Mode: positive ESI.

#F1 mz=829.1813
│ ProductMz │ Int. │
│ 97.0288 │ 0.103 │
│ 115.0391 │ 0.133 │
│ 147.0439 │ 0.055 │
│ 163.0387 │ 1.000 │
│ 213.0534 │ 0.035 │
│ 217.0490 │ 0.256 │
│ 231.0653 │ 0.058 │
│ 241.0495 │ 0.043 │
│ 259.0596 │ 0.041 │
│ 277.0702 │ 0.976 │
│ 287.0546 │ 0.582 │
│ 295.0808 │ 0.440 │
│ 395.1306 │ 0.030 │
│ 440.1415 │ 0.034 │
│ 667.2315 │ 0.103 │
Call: Ion C38H37O21+, likely [M+H]+ of C38H36O21; structure open. Likely class: Flavonoids. Elutes at 5.0 min.
Peak formulas, by exact mass: 295.0808 C14H15O7+ | 287.0546 C15H11O6+ | 277.0702 C14H13O6+ | 259.0596 C14H11O5+ | 241.0495 C14H9O4+ | 231.0653 C13H11O4+ | 217.0490 C12H9O4+ | 163.0387 C9H7O3+ | 147.0439 C9H7O2+ | 115.0391 C5H7O3+ | 97.0288 C5H5O2+

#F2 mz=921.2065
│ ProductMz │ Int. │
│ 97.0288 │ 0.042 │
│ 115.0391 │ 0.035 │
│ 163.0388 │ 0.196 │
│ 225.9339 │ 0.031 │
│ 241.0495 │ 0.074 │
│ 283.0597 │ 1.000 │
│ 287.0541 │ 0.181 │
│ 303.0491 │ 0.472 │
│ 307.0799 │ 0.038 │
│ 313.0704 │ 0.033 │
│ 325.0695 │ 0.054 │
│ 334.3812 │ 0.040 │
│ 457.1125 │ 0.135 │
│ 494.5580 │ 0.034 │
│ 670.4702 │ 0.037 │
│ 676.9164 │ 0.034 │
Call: Ion C44H41O22+, likely [M+H]+ of C44H40O22; structure open. Elutes at 4.8 min.
Peak formulas, by exact mass: 457.1125 C23H21O10+ | 325.0695 C18H13O6+ | 303.0491 C15H11O7+ | 287.0541 C15H11O6+ | 283.0597 C16H11O5+ | 241.0495 C14H9O4+ | 163.0388 C9H7O3+ | 97.0288 C5H5O2+

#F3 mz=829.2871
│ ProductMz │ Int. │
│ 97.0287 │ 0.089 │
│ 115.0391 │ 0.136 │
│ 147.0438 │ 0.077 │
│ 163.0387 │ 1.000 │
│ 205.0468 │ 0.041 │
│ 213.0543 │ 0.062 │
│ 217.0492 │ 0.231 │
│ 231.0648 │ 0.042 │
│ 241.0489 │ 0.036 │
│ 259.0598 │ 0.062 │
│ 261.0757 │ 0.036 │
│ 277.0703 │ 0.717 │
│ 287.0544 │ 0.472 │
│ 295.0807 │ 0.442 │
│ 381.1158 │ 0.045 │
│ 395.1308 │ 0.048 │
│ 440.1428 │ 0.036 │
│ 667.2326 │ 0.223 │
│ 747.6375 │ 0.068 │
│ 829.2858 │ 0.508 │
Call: Ion C39H50NaO18+, likely [M+Na]+ of C39H50O18; structure open. Likely class: Lignan glycosides. A better scan would help confirm this. Elutes at 5.0 min.
Peak formulas, by exact mass: 829.2858 precursor | 395.1308 C17H24NaO9+ | 381.1158 C16H22NaO9+ | 277.0703 C14H13O6+ | 259.0598 C14H11O5+ | 231.0648 C13H11O4+ | 217.0492 C12H9O4+ | 213.0543 C13H9O3+ | 205.0468 C9H10NaO4+ | 163.0387 C9H7O3+ | 147.0438 C9H7O2+ | 115.0391 C5H7O3+ | 97.0287 C5H5O2+
Chance of each structure for C39H50O18 [M+Na]+: 0.23 COc1cc(C2OCC3C(c4cc(OC)c(OC(CO)C(O)c5cc(OC)c(OC6OC(CO)C(O)C(O)C6O)c(OC)c5)c(OC)c4)OCC23)cc(OC)c1O | 0.05 COc1cc(C(O)C(CO)Oc2c(OC)cc(C3OCC4C(c5cc(OC)c(OC6OC(CO)C(O)C(O)C6O)c(OC)c5)OCC34)cc2OC)cc(OC)c1O | 0.72 something else

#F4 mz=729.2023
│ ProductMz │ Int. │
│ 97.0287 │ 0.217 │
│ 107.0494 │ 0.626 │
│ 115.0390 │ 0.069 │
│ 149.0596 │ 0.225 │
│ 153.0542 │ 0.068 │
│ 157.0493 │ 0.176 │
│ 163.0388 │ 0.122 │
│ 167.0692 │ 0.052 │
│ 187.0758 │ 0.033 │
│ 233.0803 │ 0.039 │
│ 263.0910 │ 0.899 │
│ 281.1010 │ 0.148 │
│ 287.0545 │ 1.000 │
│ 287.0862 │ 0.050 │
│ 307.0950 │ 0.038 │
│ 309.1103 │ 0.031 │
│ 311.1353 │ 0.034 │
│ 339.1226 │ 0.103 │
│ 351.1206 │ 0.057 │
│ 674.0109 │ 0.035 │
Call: Ion C35H37O17+, likely [M+H]+ of C35H36O17; structure open. Likely class: Flavonoids. Elutes at 4.8 min.
Peak formulas, by exact mass: 339.1226 C20H19O5+ | 287.0545 C15H11O6+ | 281.1010 C14H17O6+ | 263.0910 C14H15O5+ | 163.0388 C9H7O3+ | 157.0493 C7H9O4+ | 153.0542 C8H9O3+ | 149.0596 C9H9O2+ | 115.0390 C5H7O3+ | 107.0494 C7H7O+ | 97.0287 C5H5O2+
Chance of each structure for C35H36O17 [M+H]+: 0.10 O=C(CCc1ccc(O)cc1)OC1C(OC2C(Oc3c(-c4ccc(O)cc4)oc4cc(O)cc(O)c4c3=O)OC(CO)C(O)C2O)OCC(O)C1O (in silico) | 0.90 something else

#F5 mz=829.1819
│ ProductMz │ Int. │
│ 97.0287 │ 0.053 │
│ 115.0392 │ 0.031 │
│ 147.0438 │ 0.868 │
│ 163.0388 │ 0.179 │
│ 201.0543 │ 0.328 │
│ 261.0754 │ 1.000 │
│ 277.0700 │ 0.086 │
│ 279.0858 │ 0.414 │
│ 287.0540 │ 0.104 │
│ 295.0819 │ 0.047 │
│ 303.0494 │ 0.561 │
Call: Ion formula C38H37O21+; adduct and structure open. A better scan would help confirm this. Elutes at 5.1 min.
Peak formulas, by exact mass: 303.0494 C15H11O7+ | 295.0819 C14H15O7+ | 287.0540 C15H11O6+ | 279.0858 C14H15O6+ | 277.0700 C14H13O6+ | 261.0754 C14H13O5+ | 201.0543 C12H9O3+ | 163.0388 C9H7O3+ | 147.0438 C9H7O2+ | 97.0287 C5H5O2+

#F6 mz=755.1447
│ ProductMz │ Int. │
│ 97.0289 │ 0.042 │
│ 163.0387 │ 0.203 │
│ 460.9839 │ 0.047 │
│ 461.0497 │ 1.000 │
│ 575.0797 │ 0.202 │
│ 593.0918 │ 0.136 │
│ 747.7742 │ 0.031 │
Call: Mass differences fit C6H10O5 to 593.0918, C6H12O6 to 575.0797. No confident formula. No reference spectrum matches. Elutes at 4.9 min.

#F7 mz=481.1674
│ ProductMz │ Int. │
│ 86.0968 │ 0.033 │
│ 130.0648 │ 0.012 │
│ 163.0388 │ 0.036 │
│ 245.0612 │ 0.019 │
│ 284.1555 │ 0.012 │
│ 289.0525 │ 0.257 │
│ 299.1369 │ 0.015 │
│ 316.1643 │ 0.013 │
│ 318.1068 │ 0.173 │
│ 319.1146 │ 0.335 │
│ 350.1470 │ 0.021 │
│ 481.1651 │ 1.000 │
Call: Mass differences fit C6H10O5 to 319.1146. Low-mass fragments fit 86.0968 C5H12N+. Tentative formulas, best first: C18H29N2O13+ (score 0.32, explains 87%). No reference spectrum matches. Elutes at 4.9 min.

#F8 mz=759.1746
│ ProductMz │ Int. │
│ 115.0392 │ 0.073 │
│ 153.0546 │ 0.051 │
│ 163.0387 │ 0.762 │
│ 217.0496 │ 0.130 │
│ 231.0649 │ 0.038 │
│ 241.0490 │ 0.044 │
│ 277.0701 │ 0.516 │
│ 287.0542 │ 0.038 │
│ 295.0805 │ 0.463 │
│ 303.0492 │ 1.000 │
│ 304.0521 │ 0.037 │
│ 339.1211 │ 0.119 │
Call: [M+H]+ of C35H34O19; a weak lead is O=C(C=Cc1ccc(O)c(O)c1)OC1C(OCC2OC(Oc3c(-c4ccc(O)c(O)c4)oc4cc(O)cc(O)c4c3=O)C(O)C(O)C2O)OCC(O)C1O or something close to it. Likely class: Flavonoids. Elutes at 4.8 min.
Peak formulas, by exact mass: 303.0492 C15H11O7+ | 295.0805 C14H15O7+ | 277.0701 C14H13O6+ | 241.0490 C14H9O4+ | 217.0496 C12H9O4+ | 163.0387 C9H7O3+ | 153.0546 C8H9O3+ | 115.0392 C5H7O3+

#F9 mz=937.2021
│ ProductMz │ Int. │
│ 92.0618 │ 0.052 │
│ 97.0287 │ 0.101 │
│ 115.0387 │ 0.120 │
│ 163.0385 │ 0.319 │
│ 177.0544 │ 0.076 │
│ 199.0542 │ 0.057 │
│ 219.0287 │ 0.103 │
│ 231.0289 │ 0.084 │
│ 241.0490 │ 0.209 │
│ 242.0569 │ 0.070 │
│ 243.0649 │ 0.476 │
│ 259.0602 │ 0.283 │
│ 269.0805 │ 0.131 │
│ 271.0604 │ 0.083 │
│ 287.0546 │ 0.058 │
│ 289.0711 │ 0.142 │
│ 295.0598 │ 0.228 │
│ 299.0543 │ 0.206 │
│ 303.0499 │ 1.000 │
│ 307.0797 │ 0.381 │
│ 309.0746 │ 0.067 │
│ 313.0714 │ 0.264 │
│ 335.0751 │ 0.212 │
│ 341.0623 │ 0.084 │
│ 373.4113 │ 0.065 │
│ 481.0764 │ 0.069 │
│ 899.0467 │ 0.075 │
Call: Low-mass fragments fit 115.0387 C5H7O3+, 97.0287 C5H5O2+. No confident formula. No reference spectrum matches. Elutes at 4.9 min.

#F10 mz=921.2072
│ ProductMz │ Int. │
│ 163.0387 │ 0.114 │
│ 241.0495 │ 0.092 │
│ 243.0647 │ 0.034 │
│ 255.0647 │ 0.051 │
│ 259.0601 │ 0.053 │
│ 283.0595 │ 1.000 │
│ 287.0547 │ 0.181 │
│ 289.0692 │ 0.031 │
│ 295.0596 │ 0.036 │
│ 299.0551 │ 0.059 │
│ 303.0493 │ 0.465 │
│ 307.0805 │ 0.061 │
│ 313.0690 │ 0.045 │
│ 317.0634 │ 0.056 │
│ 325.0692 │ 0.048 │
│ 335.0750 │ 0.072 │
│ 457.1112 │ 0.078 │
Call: Ion formula probably C44H41O22+. Elutes at 4.8 min.
Peak formulas, by exact mass: 457.1112 C23H21O10+ | 335.0750 C16H15O8+ | 307.0805 C15H15O7+ | 303.0493 C15H11O7+ | 299.0551 C16H11O6+ | 287.0547 C15H11O6+ | 283.0595 C16H11O5+ | 259.0601 C14H11O5+ | 255.0647 C15H11O4+ | 241.0495 C14H9O4+ | 163.0387 C9H7O3+

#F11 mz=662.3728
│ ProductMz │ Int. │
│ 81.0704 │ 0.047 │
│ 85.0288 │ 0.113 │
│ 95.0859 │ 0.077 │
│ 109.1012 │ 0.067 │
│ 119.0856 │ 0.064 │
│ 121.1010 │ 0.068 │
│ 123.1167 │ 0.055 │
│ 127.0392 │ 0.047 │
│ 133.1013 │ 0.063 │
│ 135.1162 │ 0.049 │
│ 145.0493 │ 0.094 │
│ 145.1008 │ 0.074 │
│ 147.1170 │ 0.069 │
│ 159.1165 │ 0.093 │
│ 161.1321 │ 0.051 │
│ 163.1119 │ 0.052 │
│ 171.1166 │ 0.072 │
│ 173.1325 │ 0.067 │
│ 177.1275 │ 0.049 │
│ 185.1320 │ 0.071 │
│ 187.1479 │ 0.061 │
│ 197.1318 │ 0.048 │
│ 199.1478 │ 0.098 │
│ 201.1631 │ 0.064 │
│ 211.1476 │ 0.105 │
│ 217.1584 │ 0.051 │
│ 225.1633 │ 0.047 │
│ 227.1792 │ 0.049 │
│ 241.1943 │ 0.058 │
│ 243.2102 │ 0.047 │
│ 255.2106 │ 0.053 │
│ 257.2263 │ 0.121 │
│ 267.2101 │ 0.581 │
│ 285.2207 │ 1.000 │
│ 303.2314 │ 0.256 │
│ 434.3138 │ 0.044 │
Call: Ion C32H56NO13+, likely [M+NH4]+ of C32H52O13; structure open. Elutes at 4.9 min.
Peak formulas, by exact mass: 434.3138 C22H44NO7+ | 303.2314 C20H31O2+ | 285.2207 C20H29O+ | 267.2101 C20H27+ | 257.2263 C19H29+ | 255.2106 C19H27+ | 243.2102 C18H27+ | 241.1943 C18H25+ | 227.1792 C17H23+ | 225.1633 C17H21+ | 217.1584 C15H21O+ | 211.1476 C16H19+ | 201.1631 C15H21+ | 199.1478 C15H19+ | 197.1318 C15H17+ | 187.1479 C14H19+ | 185.1320 C14H17+ | 177.1275 C12H17O+ | 173.1325 C13H17+ | 171.1166 C13H15+ | 163.1119 C11H15O+ | 161.1321 C12H17+ | 159.1165 C12H15+ | 147.1170 C11H15+ | 145.1008 C11H13+ | 145.0493 C6H9O4+ | 135.1162 C10H15+ | 133.1013 C10H13+ | 127.0392 C6H7O3+ | 123.1167 C9H15+ | 119.0856 C9H11+ | 109.1012 C8H13+ | 95.0859 C7H11+ | 85.0288 C4H5O2+ | 81.0704 C6H9+

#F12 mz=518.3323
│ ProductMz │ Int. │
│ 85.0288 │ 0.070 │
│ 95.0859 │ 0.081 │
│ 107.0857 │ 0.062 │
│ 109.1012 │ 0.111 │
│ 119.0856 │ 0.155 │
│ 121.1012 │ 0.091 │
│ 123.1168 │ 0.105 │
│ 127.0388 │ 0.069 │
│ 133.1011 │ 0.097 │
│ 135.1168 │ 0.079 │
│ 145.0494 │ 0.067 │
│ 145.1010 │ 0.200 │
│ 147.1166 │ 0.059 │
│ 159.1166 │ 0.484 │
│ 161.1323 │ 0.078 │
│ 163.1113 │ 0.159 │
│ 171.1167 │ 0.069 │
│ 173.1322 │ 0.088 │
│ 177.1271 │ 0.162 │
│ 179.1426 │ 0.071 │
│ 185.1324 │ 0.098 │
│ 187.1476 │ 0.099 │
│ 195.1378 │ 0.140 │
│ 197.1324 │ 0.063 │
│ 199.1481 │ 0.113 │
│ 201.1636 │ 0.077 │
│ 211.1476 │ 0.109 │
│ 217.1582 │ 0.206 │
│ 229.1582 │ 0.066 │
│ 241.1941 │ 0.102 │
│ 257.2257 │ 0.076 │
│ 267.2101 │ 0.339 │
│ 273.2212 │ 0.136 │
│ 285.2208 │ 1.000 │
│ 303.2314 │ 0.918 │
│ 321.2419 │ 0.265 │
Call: Ion C26H48NO9+, likely [M+NH4]+ of C26H44O9; structure open. Likely class: Prenol lipids. Elutes at 5.0 min.
Peak formulas, by exact mass: 321.2419 C20H33O3+ | 273.2212 C19H29O+ | 267.2101 C20H27+ | 257.2257 C19H29+ | 241.1941 C18H25+ | 229.1582 C16H21O+ | 217.1582 C15H21O+ | 211.1476 C16H19+ | 201.1636 C15H21+ | 199.1481 C15H19+ | 197.1324 C15H17+ | 195.1378 C12H19O2+ | 187.1476 C14H19+ | 185.1324 C14H17+ | 179.1426 C12H19O+ | 177.1271 C12H17O+ | 173.1322 C13H17+ | 171.1167 C13H15+ | 163.1113 C11H15O+ | 161.1323 C12H17+ | 159.1166 C12H15+ | 147.1166 C11H15+ | 145.1010 C11H13+ | 145.0494 C6H9O4+ | 135.1168 C10H15+ | 133.1011 C10H13+ | 127.0388 C6H7O3+ | 123.1168 C9H15+ | 119.0856 C9H11+ | 109.1012 C8H13+ | 107.0857 C8H11+ | 95.0859 C7H11+ | 85.0288 C4H5O2+

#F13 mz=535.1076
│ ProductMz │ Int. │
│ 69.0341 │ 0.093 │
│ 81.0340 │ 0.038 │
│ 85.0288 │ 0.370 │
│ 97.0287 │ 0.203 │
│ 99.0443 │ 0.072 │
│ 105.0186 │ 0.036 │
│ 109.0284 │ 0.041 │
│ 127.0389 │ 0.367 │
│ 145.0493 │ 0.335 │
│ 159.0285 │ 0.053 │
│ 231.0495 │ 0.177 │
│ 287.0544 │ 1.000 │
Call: [M+H]+ of C24H22O14; probably UNII-Y21Y84KXUM, O=C(O)CC(=O)OCC1OC(Oc2c(-c3ccc(O)cc3)oc3cc(O)cc(O)c3c2=O)C(O)C(O)C1O or a near isomer. Likely class: Flavonoids. Elutes at 5.0 min.
Peak formulas, by exact mass: 287.0544 C15H11O6+ | 231.0495 C9H11O7+ | 159.0285 C6H7O5+ | 145.0493 C6H9O4+ | 127.0389 C6H7O3+ | 109.0284 C6H5O2+ | 99.0443 C5H7O2+ | 97.0287 C5H5O2+ | 85.0288 C4H5O2+ | 69.0341 C4H5O+
Chance of each structure for C24H22O14 [M+H]+: 0.75 UNII-Y21Y84KXUM, O=C(O)CC(=O)OCC1OC(Oc2c(-c3ccc(O)cc3)oc3cc(O)cc(O)c3c2=O)C(O)C(O)C1O | 0.25 something else

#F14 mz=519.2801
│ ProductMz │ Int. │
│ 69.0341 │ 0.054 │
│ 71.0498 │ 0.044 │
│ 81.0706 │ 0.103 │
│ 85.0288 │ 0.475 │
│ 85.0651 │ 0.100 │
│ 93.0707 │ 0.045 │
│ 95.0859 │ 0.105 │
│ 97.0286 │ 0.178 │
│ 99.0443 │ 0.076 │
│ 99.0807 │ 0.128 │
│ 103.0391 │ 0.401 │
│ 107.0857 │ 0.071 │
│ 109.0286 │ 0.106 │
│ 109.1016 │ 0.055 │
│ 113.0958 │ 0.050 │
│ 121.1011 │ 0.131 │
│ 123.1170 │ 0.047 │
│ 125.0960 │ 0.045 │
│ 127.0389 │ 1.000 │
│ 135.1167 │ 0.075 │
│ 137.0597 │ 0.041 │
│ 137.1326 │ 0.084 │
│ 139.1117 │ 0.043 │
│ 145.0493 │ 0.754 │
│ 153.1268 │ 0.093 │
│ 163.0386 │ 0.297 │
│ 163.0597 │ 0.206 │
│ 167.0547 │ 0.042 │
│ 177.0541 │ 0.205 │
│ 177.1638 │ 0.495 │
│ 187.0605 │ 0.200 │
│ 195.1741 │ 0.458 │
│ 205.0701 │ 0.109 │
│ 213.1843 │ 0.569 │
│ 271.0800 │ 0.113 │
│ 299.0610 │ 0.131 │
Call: Ion C25H43O11+, likely [M+H]+ of C25H42O11; structure open. Elutes at 5.1 min.
Peak formulas, by exact mass: 299.0610 C9H15O11+ | 213.1843 C13H25O2+ | 205.0701 C8H13O6+ | 195.1741 C13H23O+ | 187.0605 C8H11O5+ | 177.1638 C13H21+ | 177.0541 C10H9O3+ | 167.0547 C5H11O6+ | 163.0597 C6H11O5+ | 163.0386 C9H7O3+ | 153.1268 C10H17O+ | 145.0493 C6H9O4+ | 139.1117 C9H15O+ | 137.1326 C10H17+ | 137.0597 C8H9O2+ | 135.1167 C10H15+ | 127.0389 C6H7O3+ | 125.0960 C8H13O+ | 123.1170 C9H15+ | 113.0958 C7H13O+ | 109.1016 C8H13+ | 109.0286 C6H5O2+ | 107.0857 C8H11+ | 103.0391 C4H7O3+ | 99.0807 C6H11O+ | 99.0443 C5H7O2+ | 97.0286 C5H5O2+ | 95.0859 C7H11+ | 93.0707 C7H9+ | 85.0651 C5H9O+ | 85.0288 C4H5O2+ | 81.0706 C6H9+ | 71.0498 C4H7O+ | 69.0341 C4H5O+

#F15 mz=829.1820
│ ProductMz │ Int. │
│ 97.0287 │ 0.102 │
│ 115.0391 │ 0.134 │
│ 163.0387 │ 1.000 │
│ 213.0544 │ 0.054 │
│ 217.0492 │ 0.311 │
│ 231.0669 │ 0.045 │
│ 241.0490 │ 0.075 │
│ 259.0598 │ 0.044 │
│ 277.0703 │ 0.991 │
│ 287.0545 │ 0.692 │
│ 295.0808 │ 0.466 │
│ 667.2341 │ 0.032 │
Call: Ion C38H37O21+, likely [M+H]+ of C38H36O21; structure open. Likely class: Flavonoids. Elutes at 5.0 min.
Peak formulas, by exact mass: 295.0808 C14H15O7+ | 287.0545 C15H11O6+ | 277.0703 C14H13O6+ | 259.0598 C14H11O5+ | 241.0490 C14H9O4+ | 217.0492 C12H9O4+ | 213.0544 C13H9O3+ | 163.0387 C9H7O3+ | 115.0391 C5H7O3+ | 97.0287 C5H5O2+

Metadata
Organism or sample type: Actaea racemosa
MS platform: Orbitrap Fusion
Setting: botanical garden, adult live plants
Material: leaf
Study: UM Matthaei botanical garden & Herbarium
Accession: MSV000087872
